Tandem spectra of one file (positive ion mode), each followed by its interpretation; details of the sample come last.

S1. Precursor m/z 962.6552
vs (50-100%) | 473.3189
s (15-50%) | 490.3458 945.6299 [C58H91O6P2+ (NH3 lost)] 962.6584 [precursor]
m (4-15%) | 361.1927 417.2553
What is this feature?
Tentative composition C58H94NO6P2+. Class: Benzene and substituted derivatives. This ion alone may not settle the call. (p = 0.71). Retention 4.6 min.

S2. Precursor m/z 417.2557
vs (50-100%) | 361.1932 [C21H30O3P+ (C4H8 lost)] 417.2545 [precursor]
s (15-50%) | 249.0676 [C13H14O3P+ (C12H24 lost)] 305.1303 [C17H22O3P+ (C8H16 lost)]
w (0-4%) | 57.0762
Which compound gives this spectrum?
C25H38O3P+; most likely C25H37O3P as [M+H]+. No structure assigned. Class: Benzene and substituted derivatives. (p = 0.90). Retention 4.7 min.
Candidates for C25H37O3P [M+H]+, with the chance of each: CC(C)(C)c1ccc(OP(C)(=O)Oc2ccc(C(C)(C)C)cc2C(C)(C)C)cc1 (in silico) 0.08 | Cc1ccc(OP(O)Oc2ccc(C(C)(C)C)cc2C(C)(C)C)c(C(C)(C)C)c1 0.05 | Cc1cc(C(C)(C)C)ccc1OP(O)Oc1ccc(C(C)(C)C)cc1C(C)(C)C 0.04 | something else 0.83

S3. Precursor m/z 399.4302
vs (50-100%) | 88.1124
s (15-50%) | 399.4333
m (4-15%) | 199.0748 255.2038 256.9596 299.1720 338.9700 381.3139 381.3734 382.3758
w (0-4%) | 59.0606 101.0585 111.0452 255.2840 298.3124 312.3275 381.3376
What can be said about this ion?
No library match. Ranked ion formulas (unconfirmed): C25H55N2O+, score 0.13. Low-mass fragments fit 88.1124 C5H14N+. Retention 4.7 min.

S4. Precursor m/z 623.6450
vs (50-100%) | 312.3256 [C20H42NO+]
s (15-50%) | 511.1871 567.2632 623.6491 [precursor]
m (4-15%) | 270.3174 455.1279 510.1938 566.2470
w (0-4%) | 225.0683 272.2146 336.1816 337.1724 398.0733 454.1180
What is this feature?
Tentative composition C40H83N2O2+. (p = 0.70). Retention 4.7 min.

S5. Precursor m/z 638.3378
vs (50-100%) | 621.3110 [C33H51O7P2+ (NH3 lost)]
s (15-50%) | 509.1853 [C25H35O7P2+ (C8H19N lost)] 565.2476 [C29H43O7P2+ (C4H11N lost)] 638.3373 [precursor]
m (4-15%) | 335.1756 453.1234 [C21H27O7P2+ (C12H27N lost)]
w (0-4%) | 223.0506 271.2030 279.1140
Annotation?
Tentative composition C33H54NO7P2+. (p = 0.59). Retention 4.7 min.
Candidates for C33H50O7P2 [M+NH4]+, with the chance of each: CC(C)(C)c1ccc(OP2OCC3(CO2)COP(=O)(Oc2ccc(C(C)(C)C)cc2C(C)(C)C)OC3)c(C(C)(C)C)c1 0.39 | something else 0.61

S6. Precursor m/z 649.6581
vs (50-100%) | 312.3254 [C20H42NO+]
s (15-50%) | 649.6512
m (4-15%) | 338.3451
w (0-4%) | 59.0630 338.3662
Best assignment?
Tentative composition C42H85N2O2+. Class: Fatty Acyls. (p = 0.64). Retention 4.7 min.

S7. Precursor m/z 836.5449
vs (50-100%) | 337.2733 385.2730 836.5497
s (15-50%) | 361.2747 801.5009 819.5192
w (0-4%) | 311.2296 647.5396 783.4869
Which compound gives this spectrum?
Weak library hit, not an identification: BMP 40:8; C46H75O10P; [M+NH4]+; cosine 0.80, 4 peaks. Formula: undetermined. Precursor loses NH3 to 819.5192. Retention 4.7 min.

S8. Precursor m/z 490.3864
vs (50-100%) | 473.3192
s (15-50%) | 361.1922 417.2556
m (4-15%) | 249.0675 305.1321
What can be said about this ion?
Tentative composition C30H52NO4+. A better scan would help confirm this. Much of the strong signal is not assigned to this ion. Retention 4.8 min.

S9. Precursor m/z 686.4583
vs (50-100%) | 391.2852 [C24H39O4+]
s (15-50%) | 149.0221 [C8H5O3+] 279.1581 [C16H23O4+]
m (4-15%) | 167.0322 205.0852 [C12H13O3+] 296.3311 [C20H42N+] 686.4572 [precursor]
w (0-4%) | 113.1328 261.1476 296.1872 408.3130 645.2941
What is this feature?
Tentative composition C40H64NO8+. This ion alone may not settle the call. (p = 0.58). Retention 4.8 min.

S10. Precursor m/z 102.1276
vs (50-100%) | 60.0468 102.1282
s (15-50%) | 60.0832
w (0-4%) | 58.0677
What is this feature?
Tentative composition C6H16N+. Retention 4.8 min.

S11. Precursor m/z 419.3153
vs (50-100%) | 149.0224 [C8H5O3+] 419.3151 [precursor]
s (15-50%) | 275.1644 [C17H23O3+ (C9H20O lost)]
m (4-15%) | 71.0864 [C5H11+] 85.1020 [C6H13+] 127.1467 293.1733 [C17H25O4+ (C9H18 lost)]
w (0-4%) | 57.0709 57.0779 167.0333 [C8H7O4+] 401.3605
What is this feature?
Likely Diisononyl phthalate, CC(C)CCCCCCOC(=O)c1ccccc1C(=O)OCCCCCCC(C)C or a close isomer (C26H42O4, [M+H]+). Class: Benzene and substituted derivatives. (p = 0.76). Retention 4.8 min.
Candidates for C26H42O4 [M+H]+, with the chance of each: Diisononyl phthalate, CC(C)CCCCCCOC(=O)c1ccccc1C(=O)OCCCCCCC(C)C 0.76 | Bis(3,5,5-trimethylhexyl) phthalate, CC(CCOC(=O)c1ccccc1C(=O)OCCC(C)CC(C)(C)C)CC(C)(C)C 0.08 | something else 0.16

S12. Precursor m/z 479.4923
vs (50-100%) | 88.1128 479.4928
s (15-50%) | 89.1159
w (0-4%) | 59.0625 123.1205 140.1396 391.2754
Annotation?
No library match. Ranked ion formulas (unconfirmed): C31H63N2O+, score 0.31. Low-mass fragments fit 88.1128 C5H14N+. Retention 4.8 min.

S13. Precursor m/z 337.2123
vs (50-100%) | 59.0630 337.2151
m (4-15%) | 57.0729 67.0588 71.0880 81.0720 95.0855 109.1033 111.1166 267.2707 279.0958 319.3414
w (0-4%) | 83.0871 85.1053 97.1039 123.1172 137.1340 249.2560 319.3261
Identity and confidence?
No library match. Formula: undetermined. Low-mass fragments fit 111.1166 C8H15+, 95.0855 C7H11+. Retention 4.9 min.

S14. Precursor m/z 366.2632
vs (50-100%) | 88.1129 [C5H14N+]
s (15-50%) | 366.2653 [precursor]
m (4-15%) | 280.3015 284.2962
w (0-4%) | 279.0933 324.3260
What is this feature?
Tentative composition C21H36NO4+. A better scan would help confirm this. (p = 0.69). Retention 4.9 min.

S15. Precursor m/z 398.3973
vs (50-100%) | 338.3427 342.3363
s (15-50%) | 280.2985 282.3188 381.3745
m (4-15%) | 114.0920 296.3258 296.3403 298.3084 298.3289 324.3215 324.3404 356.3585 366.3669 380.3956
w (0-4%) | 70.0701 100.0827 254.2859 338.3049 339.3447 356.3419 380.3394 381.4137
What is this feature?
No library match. Ranked ion formulas (unconfirmed): C25H52NO2+, score 0.71. Top candidate: [M+H]+ of C25H51NO2. Under C25H52NO2+: fragment formulas: 342.3363 C21H44NO2+, 338.3427 C22H44NO+, 298.3084 C19H40NO+, 280.2985 C19H38N+, 114.0920 C6H12NO+. Retention 4.9 min.

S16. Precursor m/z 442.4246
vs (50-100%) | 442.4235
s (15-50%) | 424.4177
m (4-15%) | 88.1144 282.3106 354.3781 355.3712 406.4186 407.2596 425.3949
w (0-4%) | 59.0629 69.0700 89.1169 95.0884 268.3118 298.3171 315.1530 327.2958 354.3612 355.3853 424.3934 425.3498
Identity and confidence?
Tentative composition C27H56NO3+. Retention 4.9 min.

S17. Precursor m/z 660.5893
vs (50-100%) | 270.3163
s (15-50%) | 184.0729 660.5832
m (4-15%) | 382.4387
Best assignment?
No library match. Ranked ion formulas (unconfirmed): C42H78NO4+, score 0.25. Retention 4.9 min.

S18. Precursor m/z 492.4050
vs (50-100%) | 102.1277 [C6H16N+] 492.4052 [precursor]
m (4-15%) | 363.1758 391.2864 419.2453 474.4305 475.3232
w (0-4%) | 149.0243 307.1062 363.2050 432.3954
Annotation?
Tentative composition C30H54NO4+. A better scan would help confirm this. (p = 0.71). Retention 4.9 min.

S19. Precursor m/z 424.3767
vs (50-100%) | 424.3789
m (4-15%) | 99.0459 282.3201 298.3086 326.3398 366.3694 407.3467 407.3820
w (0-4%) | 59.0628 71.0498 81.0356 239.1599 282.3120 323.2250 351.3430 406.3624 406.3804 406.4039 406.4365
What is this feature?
Tentative composition C26H50NO3+. A better scan would help confirm this. Retention 5.0 min.

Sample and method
Species: Mus musculus
Sample metadata: strain: C57BL/6; treatment: high-fat diet plus streptozotocin; time: 16 weeks of age; material: dorsal root ganglia
Study: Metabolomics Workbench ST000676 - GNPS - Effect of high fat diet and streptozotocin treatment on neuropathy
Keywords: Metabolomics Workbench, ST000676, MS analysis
